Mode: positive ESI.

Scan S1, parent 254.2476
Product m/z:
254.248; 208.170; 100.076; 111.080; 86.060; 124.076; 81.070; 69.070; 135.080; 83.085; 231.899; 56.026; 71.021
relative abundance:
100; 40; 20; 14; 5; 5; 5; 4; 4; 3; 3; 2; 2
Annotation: The ion is C16H32NO+. This scan alone may not settle the call. Elutes at 5.1 min.

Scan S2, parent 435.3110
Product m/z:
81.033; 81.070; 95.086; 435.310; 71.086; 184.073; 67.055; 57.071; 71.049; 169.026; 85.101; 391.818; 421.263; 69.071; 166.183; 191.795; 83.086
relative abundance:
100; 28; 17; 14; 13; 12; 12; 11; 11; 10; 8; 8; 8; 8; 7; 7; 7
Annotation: Low-mass fragments fit 95.086 C7H11+, 85.101 C6H13+, 83.086 C6H11+, 81.070 C6H9+, 81.033 C5H5O+, 71.086 C5H11+, 71.049 C4H7O+, 67.055 C5H7+. Tentative formulas, best first: C26H43O5+ 0.43; C27H39N4O+ 0.12. Elutes at 7.9 min.

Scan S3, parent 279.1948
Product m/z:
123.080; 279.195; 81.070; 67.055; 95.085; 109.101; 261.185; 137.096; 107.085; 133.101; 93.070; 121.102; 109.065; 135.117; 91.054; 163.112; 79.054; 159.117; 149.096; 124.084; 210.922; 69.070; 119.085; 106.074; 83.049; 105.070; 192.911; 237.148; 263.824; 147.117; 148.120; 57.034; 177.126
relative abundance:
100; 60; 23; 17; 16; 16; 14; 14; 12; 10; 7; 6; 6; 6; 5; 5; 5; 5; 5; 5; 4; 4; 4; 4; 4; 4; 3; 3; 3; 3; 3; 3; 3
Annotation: The ion is C17H27O3+. This scan alone may not settle the call. Elutes at 5.3 min.
Fragment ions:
- 67.055 C5H7+
- 69.070 C5H9+
- 79.054 C6H7+
- 81.070 C6H9+
- 91.054 C7H7+
- 93.070 C7H9+
- 95.085 C7H11+
- 107.085 C8H11+
- 109.065 C7H9O+
- 109.101 C8H13+
- 119.085 C9H11+
- 121.102 C9H13+
- 123.080 C8H11O+
- 133.101 C10H13+
- 135.117 C10H15+
- 137.096 C9H13O+
- 149.096 C10H13O+
- 159.117 C12H15+
- 163.112 C11H15O+
- 261.185 C17H25O2+ (loss of H2O)
- 279.195 precursor

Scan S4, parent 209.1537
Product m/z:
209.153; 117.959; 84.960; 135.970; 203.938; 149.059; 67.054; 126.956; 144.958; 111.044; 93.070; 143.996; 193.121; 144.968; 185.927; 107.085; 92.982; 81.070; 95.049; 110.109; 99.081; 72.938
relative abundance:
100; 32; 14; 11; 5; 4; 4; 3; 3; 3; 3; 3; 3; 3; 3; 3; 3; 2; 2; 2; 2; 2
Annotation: The ion is C13H21O2+. This scan alone may not settle the call. Elutes at 5.1 min.

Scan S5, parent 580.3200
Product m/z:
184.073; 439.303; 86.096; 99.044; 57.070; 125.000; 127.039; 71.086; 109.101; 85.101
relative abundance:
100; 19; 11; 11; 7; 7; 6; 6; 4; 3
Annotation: Low-mass fragments fit 127.039 C6H7O3+, 99.044 C5H7O2+, 86.096 C5H12N+, 71.086 C5H11+, 57.070 C4H9+. Elutes at 6.7 min.

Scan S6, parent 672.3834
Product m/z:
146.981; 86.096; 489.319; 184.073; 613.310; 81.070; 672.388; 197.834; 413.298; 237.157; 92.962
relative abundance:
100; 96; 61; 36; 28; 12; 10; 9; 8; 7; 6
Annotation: Likely the lipid PC 24:2;O2 (C32H60NO10P, [M+Na]+). Elutes at 6.5 min.
Fragment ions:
- 81.070 C6H9+
- 86.096 C5H12N+
- 146.981 C2H5NaO4P+
- 613.310 C29H51NaO10P+ (loss of C3H9N)
- 672.388 precursor

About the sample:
Species: Mus musculus
Mass spectrometer: Q Exactive
Material: ovary
Extract: methanol-water (1:1)
Method: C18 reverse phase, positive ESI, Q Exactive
Sex: female
Title: ABX 3D Mouse Plates 17-21
Accession: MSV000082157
